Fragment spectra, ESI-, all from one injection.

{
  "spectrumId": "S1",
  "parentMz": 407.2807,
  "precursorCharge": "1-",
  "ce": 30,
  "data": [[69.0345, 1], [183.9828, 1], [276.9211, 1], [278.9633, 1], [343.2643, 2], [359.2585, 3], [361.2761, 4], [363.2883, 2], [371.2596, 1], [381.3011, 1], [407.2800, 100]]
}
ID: Composition C24H39O5-; not identified further. It comes off at 9.9 min.

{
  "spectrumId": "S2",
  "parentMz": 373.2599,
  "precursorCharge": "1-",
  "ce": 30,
  "data": [[57.0346, 1, "C3H5O-"], [101.0241, 6, "C4H5O3-"], [183.1396, 2, "C11H19O2- (C9H18O4 lost)"], [185.1179, 2, "C10H17O3- (C10H20O3 lost)"], [209.1549, 2, "C13H21O2- (C7H16O4 lost)"], [227.1651, 2, "C13H23O3- (C7H14O3 lost)"], [271.1531, 2], [285.2082, 7], [325.2379, 7, "C19H33O4- (CH4O2 lost)"], [327.2551, 2, "C19H35O4- (CH2O2 lost)"], [343.2485, 4, "C19H35O5- (CH2O lost)"], [373.2592, 100, "C20H37O6- precursor"]]
}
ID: Composition C20H37O6-; not identified further. (p = 0.92). It comes off at 10.2 min.

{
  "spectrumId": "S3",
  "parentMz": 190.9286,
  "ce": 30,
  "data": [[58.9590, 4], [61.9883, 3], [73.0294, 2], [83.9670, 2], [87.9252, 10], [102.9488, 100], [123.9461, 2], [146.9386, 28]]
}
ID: Reads as inorganic or metal-containing ion. (p = 0.80). It comes off at 10.1 min.

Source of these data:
Mass spectrometer: Thermo Scientific Q Exactive Plus
Repository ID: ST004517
